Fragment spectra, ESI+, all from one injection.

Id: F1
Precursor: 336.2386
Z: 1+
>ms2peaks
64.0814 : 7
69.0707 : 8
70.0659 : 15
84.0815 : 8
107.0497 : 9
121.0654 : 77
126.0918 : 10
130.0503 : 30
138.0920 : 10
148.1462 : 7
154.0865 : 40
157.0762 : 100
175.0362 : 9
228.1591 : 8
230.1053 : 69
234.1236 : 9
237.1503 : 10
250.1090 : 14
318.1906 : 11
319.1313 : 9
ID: Low-mass fragments fit 130.0503 C5H8NO3+, 126.0918 C7H12NO+, 121.0654 C8H9O+, 107.0497 C7H7O+, 84.0815 C5H10N+, 70.0659 C4H8N+, 69.0707 C5H9+. Commonly read as 70.0659 (proline immonium), though other structures fit. Retention time: 286 s.

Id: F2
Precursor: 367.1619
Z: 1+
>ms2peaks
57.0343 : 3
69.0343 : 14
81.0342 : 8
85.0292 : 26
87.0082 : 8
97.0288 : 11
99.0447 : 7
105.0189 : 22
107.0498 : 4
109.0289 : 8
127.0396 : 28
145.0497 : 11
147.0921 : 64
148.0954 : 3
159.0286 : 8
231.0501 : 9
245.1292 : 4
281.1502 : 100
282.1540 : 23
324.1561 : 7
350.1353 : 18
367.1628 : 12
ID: Ion C16H23N4O6+, likely [M+H]+ of C16H22N4O6; structure open. Retention time: 290 s.
Assigned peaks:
69.0343 C4H5O+
81.0342 C5H5O+
85.0292 C4H5O2+
87.0082 C3H3O3+
97.0288 C5H5O2+
99.0447 C5H7O2+
105.0189 C3H5O4+
107.0498 C7H7O+
109.0289 C6H5O2+
127.0396 C6H7O3+
145.0497 C6H9O4+
147.0921 C9H11N2+
281.1502 C14H21N2O4+
367.1628 C16H23N4O6+ precursor

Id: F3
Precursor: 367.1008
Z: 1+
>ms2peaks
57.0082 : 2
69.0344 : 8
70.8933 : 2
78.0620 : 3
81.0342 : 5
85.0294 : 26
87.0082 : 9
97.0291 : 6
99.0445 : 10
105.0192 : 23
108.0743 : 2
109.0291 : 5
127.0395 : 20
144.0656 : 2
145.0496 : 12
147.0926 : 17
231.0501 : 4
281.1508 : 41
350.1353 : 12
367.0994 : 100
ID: Low-mass fragments fit 147.0926 C9H11N2+, 127.0395 C6H7O3+, 109.0291 C6H5O2+, 105.0192 C3H5O4+, 99.0445 C5H7O2+, 97.0291 C5H5O2+, 87.0082 C3H3O3+, 85.0294 C4H5O2+, 81.0342 C5H5O+, 69.0344 C4H5O+. Retention time: 284 s.

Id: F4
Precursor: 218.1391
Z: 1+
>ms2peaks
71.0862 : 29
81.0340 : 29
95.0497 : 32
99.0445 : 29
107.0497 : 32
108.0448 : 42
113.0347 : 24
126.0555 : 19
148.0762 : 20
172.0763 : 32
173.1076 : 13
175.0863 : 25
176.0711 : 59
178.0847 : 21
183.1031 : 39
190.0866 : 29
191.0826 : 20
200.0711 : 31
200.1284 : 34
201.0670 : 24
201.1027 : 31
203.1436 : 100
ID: Best ion formula, uncertain: C10H20NO4+. Retention time: 289 s.

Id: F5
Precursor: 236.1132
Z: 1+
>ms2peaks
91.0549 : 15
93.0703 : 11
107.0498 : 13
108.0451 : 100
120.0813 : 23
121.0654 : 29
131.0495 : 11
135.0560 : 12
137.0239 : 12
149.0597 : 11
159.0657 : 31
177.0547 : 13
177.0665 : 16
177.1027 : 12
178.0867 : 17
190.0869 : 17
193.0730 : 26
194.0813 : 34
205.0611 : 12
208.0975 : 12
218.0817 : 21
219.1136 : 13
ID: Best ion formula, uncertain: C9H18NO6+. Retention time: 290 s.
Candidates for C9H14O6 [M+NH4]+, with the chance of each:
triacetin, CC(=O)OCC(COC(C)=O)OC(C)=O, p=14%
something else, p=86%
Assigned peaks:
91.0549 C7H7+
93.0703 C7H9+
107.0498 C7H7O+
108.0451 C6H6NO+
120.0813 C8H10N+
121.0654 C8H9O+
137.0239 C7H5O3+
159.0657 C7H11O4+

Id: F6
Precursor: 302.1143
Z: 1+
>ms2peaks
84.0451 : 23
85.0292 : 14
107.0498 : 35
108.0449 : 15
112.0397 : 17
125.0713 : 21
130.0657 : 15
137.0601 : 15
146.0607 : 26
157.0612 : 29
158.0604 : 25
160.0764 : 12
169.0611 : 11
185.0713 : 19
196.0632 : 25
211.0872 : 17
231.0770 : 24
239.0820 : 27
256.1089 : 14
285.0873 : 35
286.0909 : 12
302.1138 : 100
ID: The ion is C15H16N3O4+. Retention time: 286 s.
Assigned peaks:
84.0451 C4H6NO+
85.0292 C4H5O2+
107.0498 C7H7O+
108.0449 C6H6NO+
112.0397 C5H6NO2+
125.0713 C6H9N2O+
130.0657 C9H8N+
137.0601 C8H9O2+
146.0607 C9H8NO+
157.0612 C6H9N2O3+
158.0604 C10H8NO+
160.0764 C10H10NO+
169.0611 C7H9N2O3+
185.0713 C11H9N2O+
211.0872 C13H11N2O+
231.0770 C12H11N2O3+
239.0820 C14H11N2O2+
256.1089 C14H14N3O2+
302.1138 C15H16N3O4+ precursor

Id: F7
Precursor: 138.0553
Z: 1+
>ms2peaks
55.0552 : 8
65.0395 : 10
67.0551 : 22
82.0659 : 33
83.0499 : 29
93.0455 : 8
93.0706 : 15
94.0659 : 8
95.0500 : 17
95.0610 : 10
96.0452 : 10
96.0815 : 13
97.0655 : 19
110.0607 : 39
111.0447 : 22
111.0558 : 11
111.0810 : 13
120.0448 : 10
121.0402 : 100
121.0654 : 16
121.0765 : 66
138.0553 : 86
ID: Best ion formula, uncertain: C7H8NO2+. Retention time: 290 s.

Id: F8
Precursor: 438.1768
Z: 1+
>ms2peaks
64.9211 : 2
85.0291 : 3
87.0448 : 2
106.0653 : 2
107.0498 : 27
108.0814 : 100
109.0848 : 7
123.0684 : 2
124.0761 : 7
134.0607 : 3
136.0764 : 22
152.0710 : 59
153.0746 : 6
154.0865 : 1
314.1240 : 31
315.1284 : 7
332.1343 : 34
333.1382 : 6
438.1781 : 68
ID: Best ion formula, uncertain: C21H28NO9+. Retention time: 287 s.
Assigned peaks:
107.0498 C7H7O+
108.0814 C7H10N+
124.0761 C7H10NO+
136.0764 C8H10NO+
152.0710 C8H10NO2+
438.1781 C21H28NO9+ precursor

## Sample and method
Species: Cyrtopodium glutiniferum
Mass spectrometer: Q Exactive Plus
Study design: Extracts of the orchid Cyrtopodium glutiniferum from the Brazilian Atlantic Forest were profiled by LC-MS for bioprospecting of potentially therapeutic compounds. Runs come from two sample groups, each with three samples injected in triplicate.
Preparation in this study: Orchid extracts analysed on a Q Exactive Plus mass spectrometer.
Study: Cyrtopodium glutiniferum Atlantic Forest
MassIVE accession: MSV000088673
